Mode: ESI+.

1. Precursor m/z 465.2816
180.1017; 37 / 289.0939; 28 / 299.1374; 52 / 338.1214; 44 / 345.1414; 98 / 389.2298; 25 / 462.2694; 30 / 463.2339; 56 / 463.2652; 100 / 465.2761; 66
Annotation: No formula scored well. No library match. Retention 4.2 min.

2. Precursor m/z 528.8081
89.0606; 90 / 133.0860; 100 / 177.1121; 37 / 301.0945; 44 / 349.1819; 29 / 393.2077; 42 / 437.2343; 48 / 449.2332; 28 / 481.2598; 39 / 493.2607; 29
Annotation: Fragments with one fitting formula: 89.0606 C4H9O2+. Possible markers: 89.0606 (polyethylene glycol unit). No formula scored well. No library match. Retention 3.8 min.

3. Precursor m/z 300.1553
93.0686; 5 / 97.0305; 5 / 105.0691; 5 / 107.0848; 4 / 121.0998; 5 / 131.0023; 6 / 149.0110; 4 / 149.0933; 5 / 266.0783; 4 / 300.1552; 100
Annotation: The ion is C16H23NNaO3+. Class: Piperidines. Another ion of the same compound would help confirm this. Retention 4.3 min.
Fragment ions: m/z 300.1552 C16H23NNaO3+ precursor; m/z 149.0933 C8H14NaO+

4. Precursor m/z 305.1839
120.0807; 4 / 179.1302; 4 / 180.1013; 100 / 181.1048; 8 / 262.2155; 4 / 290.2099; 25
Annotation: Ion formula probably C17H25N2O3+. Another ion of the same compound would help confirm this. Retention 4.2 min.
Fragment ions: m/z 180.1013 C10H14NO2+; m/z 120.0807 C8H10N+

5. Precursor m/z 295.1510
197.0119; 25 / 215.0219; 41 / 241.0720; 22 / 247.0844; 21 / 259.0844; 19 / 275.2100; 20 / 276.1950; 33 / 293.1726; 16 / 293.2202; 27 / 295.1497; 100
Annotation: No formula scored well. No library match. Retention 4.0 min.

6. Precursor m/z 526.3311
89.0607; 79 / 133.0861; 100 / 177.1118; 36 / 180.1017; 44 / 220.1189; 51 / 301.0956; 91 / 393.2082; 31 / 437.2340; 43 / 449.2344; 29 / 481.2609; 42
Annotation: Fragments with one fitting formula: 89.0607 C4H9O2+. Possible markers: 89.0607 (polyethylene glycol unit). No formula scored well. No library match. Retention 3.8 min.

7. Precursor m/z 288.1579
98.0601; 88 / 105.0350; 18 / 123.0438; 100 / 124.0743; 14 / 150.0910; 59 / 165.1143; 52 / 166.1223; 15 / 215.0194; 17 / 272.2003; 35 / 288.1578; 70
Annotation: Tentative formulas, best first: C17H22NO3+ (79% of fragment height). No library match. Retention 4.4 min.

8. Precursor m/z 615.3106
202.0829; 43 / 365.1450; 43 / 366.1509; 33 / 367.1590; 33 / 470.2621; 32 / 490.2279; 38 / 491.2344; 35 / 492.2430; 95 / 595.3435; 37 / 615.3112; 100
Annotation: Tentatively Urobilinogen, CCC1=C(C)C(Cc2[nH]c(Cc3[nH]c(CC4NC(=O)C(C)=C4CC)c(C)c3CCC(=O)O)c(CCC(=O)O)c2C)NC1=O (C33H44N4O6, [M+Na]+). Class: Tetrapyrroles and derivatives. Retention 4.1 min.
Ranked candidates for C33H44N4O6 [M+Na]+: Urobilinogen, CCC1=C(C)C(Cc2[nH]c(Cc3[nH]c(CC4NC(=O)C(C)=C4CC)c(C)c3CCC(=O)O)c(CCC(=O)O)c2C)NC1=O: 0.57; CCC1=C(C)C(Cc2[nH]c(Cc3[nH]c(CC4NC(=O)C(CC)=C4C)c(C)c3CCC(=O)O)c(CCC(=O)O)c2C)NC1=O: 0.05; not listed: 0.38

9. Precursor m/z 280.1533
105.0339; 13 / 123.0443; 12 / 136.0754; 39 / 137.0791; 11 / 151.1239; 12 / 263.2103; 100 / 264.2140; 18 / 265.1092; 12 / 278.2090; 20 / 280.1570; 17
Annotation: The ion is C15H22NO4+. A better scan would help confirm this. Some main peaks are unassigned, so the spectrum may be mixed. Retention 4.0 min.

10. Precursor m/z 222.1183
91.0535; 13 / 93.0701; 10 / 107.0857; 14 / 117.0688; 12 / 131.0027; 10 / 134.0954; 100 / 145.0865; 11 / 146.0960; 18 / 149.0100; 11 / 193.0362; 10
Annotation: Tentative formulas, best first: C9H20NO3S+ (56% of fragment height). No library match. Retention 4.5 min.

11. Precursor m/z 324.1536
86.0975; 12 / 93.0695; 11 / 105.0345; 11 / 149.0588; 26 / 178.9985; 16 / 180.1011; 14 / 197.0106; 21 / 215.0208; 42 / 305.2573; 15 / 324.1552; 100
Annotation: C18H23NNaO3+; most likely C18H23NO3 as [M+Na]+. No structure assigned. Another ion of the same compound would help confirm this. Retention 4.8 min.
Fragment ions: m/z 324.1552 C18H23NNaO3+ precursor; m/z 105.0345 C7H5O+; m/z 86.0975 C5H12N+

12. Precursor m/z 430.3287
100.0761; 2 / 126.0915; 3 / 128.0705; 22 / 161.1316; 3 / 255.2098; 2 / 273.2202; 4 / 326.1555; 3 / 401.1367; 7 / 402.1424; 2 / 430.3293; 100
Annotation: C27H44NO3+; most likely C27H43NO3 as [M+H]+. No structure assigned. A better scan would help confirm this. Retention 4.1 min.
Fragment ions: m/z 430.3293 C27H44NO3+ precursor; m/z 273.2202 C19H29O+; m/z 255.2098 C19H27+; m/z 161.1316 C12H17+; m/z 128.0705 C6H10NO2+; m/z 126.0915 C7H12NO+; m/z 100.0761 C5H10NO+

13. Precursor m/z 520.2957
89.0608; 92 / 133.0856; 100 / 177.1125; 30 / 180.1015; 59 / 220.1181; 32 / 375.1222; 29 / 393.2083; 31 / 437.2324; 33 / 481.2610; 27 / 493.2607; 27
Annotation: Fragments with one fitting formula: 89.0608 C4H9O2+. Possible markers: 89.0608 (polyethylene glycol unit). No formula scored well. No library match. Retention 3.8 min.

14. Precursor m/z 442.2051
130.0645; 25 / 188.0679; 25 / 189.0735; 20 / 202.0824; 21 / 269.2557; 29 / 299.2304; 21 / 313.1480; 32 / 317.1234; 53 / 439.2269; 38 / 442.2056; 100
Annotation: No formula scored well. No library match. Retention 5.0 min.

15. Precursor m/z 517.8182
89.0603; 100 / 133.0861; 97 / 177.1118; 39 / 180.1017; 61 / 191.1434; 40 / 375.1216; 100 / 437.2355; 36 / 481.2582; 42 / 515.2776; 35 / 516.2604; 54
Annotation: Fragments with one fitting formula: 89.0603 C4H9O2+. Possible markers: 89.0603 (polyethylene glycol unit). No formula scored well. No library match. Retention 3.8 min.

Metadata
Source: Homo sapiens
Mass spectrometer: impact
Run details: method: C18 RP-UHPLC, positive mode, Bruker Maxis Impact; material: Stool
Title: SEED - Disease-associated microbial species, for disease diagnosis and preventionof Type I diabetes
